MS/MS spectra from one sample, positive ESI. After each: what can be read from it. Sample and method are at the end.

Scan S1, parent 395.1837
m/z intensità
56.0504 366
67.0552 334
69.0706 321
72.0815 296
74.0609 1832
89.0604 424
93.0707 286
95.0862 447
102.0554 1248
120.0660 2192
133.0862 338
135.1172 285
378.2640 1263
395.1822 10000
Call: Low-mass fragments fit 135.1172 C10H15+, 133.0862 C6H13O3+, 120.0660 C4H10NO3+, 102.0554 C4H8NO2+, 95.0862 C7H11+, 93.0707 C7H9+, 89.0604 C4H9O2+, 74.0609 C3H8NO+, 72.0815 C4H10N+, 69.0706 C5H9+. RT = 1284 s

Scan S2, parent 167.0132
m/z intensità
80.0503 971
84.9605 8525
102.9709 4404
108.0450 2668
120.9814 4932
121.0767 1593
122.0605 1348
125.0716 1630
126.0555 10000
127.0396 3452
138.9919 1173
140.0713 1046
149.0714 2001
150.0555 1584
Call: Likely calcium adduct ion: CaC5H7N2O2+. Confidence 0.65. RT = 1283 s

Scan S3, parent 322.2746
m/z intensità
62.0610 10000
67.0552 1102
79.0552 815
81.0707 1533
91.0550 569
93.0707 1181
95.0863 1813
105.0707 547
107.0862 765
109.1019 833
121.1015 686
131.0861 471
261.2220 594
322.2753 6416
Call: Tentatively the lipid NAE 18:3 (C20H35NO2, [M+H]+). Confidence 0.97. RT = 1285 s.
Annotated peaks: 62.0610 C2H8NO+; 67.0552 C5H7+; 79.0552 C6H7+; 81.0707 C6H9+; 91.0550 C7H7+; 93.0707 C7H9+; 95.0863 C7H11+; 105.0707 C8H9+; 107.0862 C8H11+; 109.1019 C8H13+; 121.1015 C9H13+; 131.0861 C10H11+; 261.2220 C18H29O+; 322.2753 C20H36NO2+ precursor

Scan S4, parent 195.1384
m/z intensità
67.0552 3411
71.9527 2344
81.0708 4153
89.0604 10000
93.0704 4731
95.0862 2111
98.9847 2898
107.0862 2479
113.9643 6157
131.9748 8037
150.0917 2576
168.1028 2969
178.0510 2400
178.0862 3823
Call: Likely formula C12H18O2 ([M+H]+, ion C12H19O2+). RT = 1290 s

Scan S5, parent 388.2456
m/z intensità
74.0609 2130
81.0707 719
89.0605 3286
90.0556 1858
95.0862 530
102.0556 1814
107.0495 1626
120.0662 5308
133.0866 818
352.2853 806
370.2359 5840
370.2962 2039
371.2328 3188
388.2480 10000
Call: Precursor loses H2O to 370.2359. Tentative formulas, best first: C18H34N3O6+, score 0.74. Top candidate: [M+H]+ of C18H33N3O6. Assuming C18H34N3O6+: fragments: 370.2359 C18H32N3O5+, 133.0866 C6H13O3+, 120.0662 C4H10NO3+, 107.0495 C7H7O+, 102.0556 C4H8NO2+, 95.0862 C7H11+, 90.0556 C3H8NO2+, 89.0605 C4H9O2+, 81.0707 C6H9+, 74.0609 C3H8NO+. RT = 1285 s

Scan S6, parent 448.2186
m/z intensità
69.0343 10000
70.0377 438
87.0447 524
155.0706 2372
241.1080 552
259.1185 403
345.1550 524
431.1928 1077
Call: [M+NH4]+ of C20H30O10; best candidate, uncertain: CC1CC(=O)OC(C)CC(=O)OC(C)CC(=O)OC(C)CC(=O)OC(C)CC(=O)O1. Confidence 0.52. RT = 1291 s.
Chance of each structure for C20H30O10 [M+NH4]+: CC1CC(=O)OC(C)CC(=O)OC(C)CC(=O)OC(C)CC(=O)OC(C)CC(=O)O1, p=52%; something else, p=48%
Annotated peaks: 69.0343 C4H5O+; 87.0447 C4H7O2+; 155.0706 C8H11O3+; 241.1080 C12H17O5+; 259.1185 C12H19O6+; 431.1928 C20H31O10+

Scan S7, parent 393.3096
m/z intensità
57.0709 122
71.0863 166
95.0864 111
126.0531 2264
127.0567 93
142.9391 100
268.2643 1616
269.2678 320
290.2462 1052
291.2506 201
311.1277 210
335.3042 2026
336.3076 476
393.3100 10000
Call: Likely Myristamidopropyl betaine, CCCCCCCCCCCCCC(=O)NCCC[N+](C)(C)CC(=O)[O-] or a close isomer (C21H42N2O3, [M+Na]+). Confidence 0.72. RT = 1289 s.
Chance of each structure for C21H42N2O3 [M+Na]+: Myristamidopropyl betaine, CCCCCCCCCCCCCC(=O)NCCC[N+](C)(C)CC(=O)[O-], p=72%; something else, p=28%
Annotated peaks: 57.0709 C4H9+; 71.0863 C5H11+; 95.0864 C7H11+; 126.0531 C4H9NNaO2+; 268.2643 C17H34NO+; 290.2462 C17H33NNaO+; 335.3042 C19H40N2NaO+; 393.3100 C21H42N2NaO3+ precursor

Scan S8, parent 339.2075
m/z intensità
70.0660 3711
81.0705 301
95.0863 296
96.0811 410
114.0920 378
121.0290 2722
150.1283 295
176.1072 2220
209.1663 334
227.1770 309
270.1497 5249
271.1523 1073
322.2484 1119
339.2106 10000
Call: Ion formula probably C21H27N2O2+. Confidence 0.85. RT = 1282 s.
Annotated peaks: 70.0660 C4H8N+; 81.0705 C6H9+; 95.0863 C7H11+; 96.0811 C6H10N+; 114.0920 C6H12NO+; 121.0290 C7H5O2+; 150.1283 C10H16N+; 176.1072 C11H14NO+; 209.1663 C12H21N2O+; 270.1497 C17H20NO2+; 339.2106 C21H27N2O2+ precursor

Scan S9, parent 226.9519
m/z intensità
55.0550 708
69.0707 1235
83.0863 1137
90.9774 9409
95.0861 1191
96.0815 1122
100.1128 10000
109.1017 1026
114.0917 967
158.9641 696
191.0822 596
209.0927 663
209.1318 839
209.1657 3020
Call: Likely salt cluster ion: C3H3O6Na4+. Confidence 0.97. RT = 1283 s

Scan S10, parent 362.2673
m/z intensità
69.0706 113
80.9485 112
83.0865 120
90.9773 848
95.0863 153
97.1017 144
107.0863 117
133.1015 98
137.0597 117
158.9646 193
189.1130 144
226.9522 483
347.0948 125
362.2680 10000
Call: Low-mass fragments fit 133.1015 C10H13+, 107.0863 C8H11+, 97.1017 C7H13+, 95.0863 C7H11+, 83.0865 C6H11+, 69.0706 C5H9+. RT = 1286 s

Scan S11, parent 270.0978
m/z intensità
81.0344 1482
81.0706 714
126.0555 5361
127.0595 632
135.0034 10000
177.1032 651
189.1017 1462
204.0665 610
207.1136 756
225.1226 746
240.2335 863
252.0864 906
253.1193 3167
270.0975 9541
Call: Ion formula probably C12H16NO6+. The call may need more than this one scan. RT = 1286 s

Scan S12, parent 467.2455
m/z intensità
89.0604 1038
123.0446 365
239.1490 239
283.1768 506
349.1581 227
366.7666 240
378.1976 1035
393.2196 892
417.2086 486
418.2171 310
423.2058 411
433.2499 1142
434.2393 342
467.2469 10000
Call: Low-mass fragments fit 123.0446 C7H7O2+, 89.0604 C4H9O2+. RT = 1286 s

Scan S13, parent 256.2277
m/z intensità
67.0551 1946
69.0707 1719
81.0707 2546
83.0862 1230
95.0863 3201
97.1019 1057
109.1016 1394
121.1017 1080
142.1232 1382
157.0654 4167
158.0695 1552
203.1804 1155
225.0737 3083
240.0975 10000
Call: Likely formula C15H26O2 ([M+NH4]+, ion C15H30NO2+). Much of the strong signal is not assigned to this ion. RT = 1278 s

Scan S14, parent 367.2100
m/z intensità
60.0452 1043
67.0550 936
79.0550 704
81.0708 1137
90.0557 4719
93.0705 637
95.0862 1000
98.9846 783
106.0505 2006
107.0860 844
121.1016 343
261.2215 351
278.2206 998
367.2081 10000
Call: Low-mass fragments fit 121.1016 C9H13+, 107.0860 C8H11+, 106.0505 C3H8NO3+, 95.0862 C7H11+, 93.0705 C7H9+, 90.0557 C3H8NO2+, 79.0550 C6H7+, 67.0550 C5H7+, 60.0452 C2H6NO+. RT = 1284 s

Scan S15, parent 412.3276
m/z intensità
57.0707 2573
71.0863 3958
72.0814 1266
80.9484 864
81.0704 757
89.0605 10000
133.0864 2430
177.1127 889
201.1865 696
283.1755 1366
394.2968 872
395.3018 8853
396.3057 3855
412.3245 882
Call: Likely formula C20H42O7 ([M+NH4]+, ion C20H46NO7+). This scan alone may not settle the call. Confidence 0.93. RT = 1285 s.
Chance of each structure for C20H42O7 [M+NH4]+: CCCCCCCCOCCOCCOCCOCCOCCOCCO, p=34%; something else, p=66%
Annotated peaks: 57.0707 C4H9+; 71.0863 C5H11+; 81.0704 C6H9+; 89.0605 C4H9O2+; 133.0864 C6H13O3+; 177.1127 C8H17O4+; 201.1865 C12H25O2+; 395.3018 C20H43O7+; 412.3245 C20H46NO7+ precursor

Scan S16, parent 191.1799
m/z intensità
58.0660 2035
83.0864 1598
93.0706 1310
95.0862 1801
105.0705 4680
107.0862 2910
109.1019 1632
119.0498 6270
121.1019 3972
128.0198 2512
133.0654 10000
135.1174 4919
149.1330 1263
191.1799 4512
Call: Ion formula probably C14H23+. Confidence 0.88. RT = 1293 s.
Annotated peaks: 83.0864 C6H11+; 93.0706 C7H9+; 95.0862 C7H11+; 105.0705 C8H9+; 107.0862 C8H11+; 109.1019 C8H13+; 121.1019 C9H13+; 135.1174 C10H15+; 149.1330 C11H17+; 191.1799 C14H23+ precursor

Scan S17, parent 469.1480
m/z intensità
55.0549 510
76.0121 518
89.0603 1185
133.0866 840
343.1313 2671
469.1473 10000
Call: Ion formula C20H30KO10+; adduct and structure open. Another ion of the same compound would help confirm this. RT = 1292 s

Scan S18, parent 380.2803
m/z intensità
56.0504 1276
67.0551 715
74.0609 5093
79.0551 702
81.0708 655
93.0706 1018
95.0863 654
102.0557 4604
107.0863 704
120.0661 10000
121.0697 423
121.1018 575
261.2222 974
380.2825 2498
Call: Likely formula C22H37NO4 ([M+H]+, ion C22H38NO4+). Confidence 0.97. RT = 1288 s.
Annotated peaks: 56.0504 C3H6N+; 67.0551 C5H7+; 74.0609 C3H8NO+; 79.0551 C6H7+; 81.0708 C6H9+; 93.0706 C7H9+; 95.0863 C7H11+; 102.0557 C4H8NO2+; 107.0863 C8H11+; 120.0661 C4H10NO3+; 121.1018 C9H13+; 261.2222 C18H29O+; 380.2825 C22H38NO4+ precursor

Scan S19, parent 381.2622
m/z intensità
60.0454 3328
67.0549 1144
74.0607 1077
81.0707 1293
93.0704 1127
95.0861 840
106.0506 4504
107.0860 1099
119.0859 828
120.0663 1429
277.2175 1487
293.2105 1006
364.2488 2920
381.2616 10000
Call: Low-mass fragments fit 120.0663 C4H10NO3+, 119.0859 C9H11+, 107.0860 C8H11+, 106.0506 C3H8NO3+, 95.0861 C7H11+, 93.0704 C7H9+, 81.0707 C6H9+, 74.0607 C3H8NO+, 67.0549 C5H7+. RT = 1278 s

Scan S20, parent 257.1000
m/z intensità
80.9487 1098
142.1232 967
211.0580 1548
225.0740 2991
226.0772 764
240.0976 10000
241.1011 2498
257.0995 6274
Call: Precursor loses CH4O to 225.0740, C2H6O to 211.0580. Tentative formulas, best first: C16H17OS+, score 0.33. RT = 1286 s

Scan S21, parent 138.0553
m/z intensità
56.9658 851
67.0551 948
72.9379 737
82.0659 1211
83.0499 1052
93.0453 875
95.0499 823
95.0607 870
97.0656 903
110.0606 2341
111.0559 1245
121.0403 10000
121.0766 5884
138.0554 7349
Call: Ion formula probably C7H8NO2+. Much of the strong signal is not assigned to this ion. RT = 1291 s

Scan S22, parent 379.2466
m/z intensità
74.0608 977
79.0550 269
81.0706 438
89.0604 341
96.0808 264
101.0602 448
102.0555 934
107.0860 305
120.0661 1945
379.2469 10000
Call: Low-mass fragments fit 120.0661 C4H10NO3+, 107.0860 C8H11+, 102.0555 C4H8NO2+, 101.0602 C5H9O2+, 96.0808 C6H10N+, 89.0604 C4H9O2+, 81.0706 C6H9+, 79.0550 C6H7+, 74.0608 C3H8NO+. RT = 1280 s

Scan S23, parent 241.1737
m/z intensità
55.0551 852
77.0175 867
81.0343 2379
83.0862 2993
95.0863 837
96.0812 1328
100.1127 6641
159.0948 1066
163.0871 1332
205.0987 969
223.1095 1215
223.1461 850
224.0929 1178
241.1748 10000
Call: [M+H]+ of C13H24N2S, probably N,N'-Dicyclohexylthiourea, S=C(NC1CCCCC1)NC1CCCCC1. Confidence 0.81. RT = 1290 s.
Chance of each structure for C13H24N2S [M+H]+: N,N'-Dicyclohexylthiourea, S=C(NC1CCCCC1)NC1CCCCC1, p=81%; something else, p=19%
Annotated peaks: 55.0551 C4H7+; 83.0862 C6H11+ from *C1CCCCC1; 95.0863 C7H11+; 96.0812 C6H10N+; 100.1127 C6H14N+ from *NC1CCCCC1; 241.1748 C13H25N2S+ precursor

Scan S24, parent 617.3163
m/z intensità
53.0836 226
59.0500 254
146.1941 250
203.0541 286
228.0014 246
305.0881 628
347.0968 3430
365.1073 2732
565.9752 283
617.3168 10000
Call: Likely formula C28H50O13 ([M+Na]+, ion C28H50NaO13+). Confidence 0.80. RT = 1278 s.
Annotated peaks: 59.0500 C3H7O+; 203.0541 C6H12NaO6+; 305.0881 C12H17O9+; 347.0968 C12H20NaO10+; 365.1073 C12H22NaO11+; 617.3168 C28H50NaO13+ precursor

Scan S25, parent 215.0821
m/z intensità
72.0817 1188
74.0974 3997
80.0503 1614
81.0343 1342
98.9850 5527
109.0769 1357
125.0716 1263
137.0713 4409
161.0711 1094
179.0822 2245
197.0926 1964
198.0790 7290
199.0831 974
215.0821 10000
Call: Ion formula C12H11N2O2+; adduct and structure open. RT = 1285 s

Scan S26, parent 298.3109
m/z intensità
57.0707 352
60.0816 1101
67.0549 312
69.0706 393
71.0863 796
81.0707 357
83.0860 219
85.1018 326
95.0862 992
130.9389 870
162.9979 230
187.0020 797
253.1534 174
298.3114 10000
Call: Ion formula probably C19H40NO+. Confidence 0.82. RT = 1287 s.
Annotated peaks: 57.0707 C4H9+; 60.0816 C3H10N+; 67.0549 C5H7+; 69.0706 C5H9+; 71.0863 C5H11+; 81.0707 C6H9+; 83.0860 C6H11+; 85.1018 C6H13+; 95.0862 C7H11+; 298.3114 C19H40NO+ precursor

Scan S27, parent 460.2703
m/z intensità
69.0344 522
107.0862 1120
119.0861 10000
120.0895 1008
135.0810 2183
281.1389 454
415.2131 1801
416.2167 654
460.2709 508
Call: Precursor loses C2H7N to 415.2131. Tentative formulas, best first: C26H38NO6+, score 0.79. Assuming C26H38NO6+: main product ions: 415.2131 C24H31O6+, 135.0810 C9H11O+, 119.0861 C9H11+, 107.0862 C8H11+, 69.0344 C4H5O+. RT = 1289 s

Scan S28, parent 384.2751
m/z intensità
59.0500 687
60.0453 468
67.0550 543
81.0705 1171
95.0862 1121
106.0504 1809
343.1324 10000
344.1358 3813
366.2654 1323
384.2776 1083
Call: Ion formula probably C21H38NO5+. Much of the strong signal is not assigned to this ion. RT = 1293 s

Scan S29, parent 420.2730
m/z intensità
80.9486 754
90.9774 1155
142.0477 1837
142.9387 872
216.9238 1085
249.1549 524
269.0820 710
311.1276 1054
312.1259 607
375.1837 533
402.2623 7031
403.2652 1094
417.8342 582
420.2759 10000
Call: Likely formula C22H39NO5 ([M+Na]+, ion C22H39NNaO5+). RT = 1290 s

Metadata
Species: Cyrtopodium glutiniferum
Instrument: Q Exactive Plus
Preparation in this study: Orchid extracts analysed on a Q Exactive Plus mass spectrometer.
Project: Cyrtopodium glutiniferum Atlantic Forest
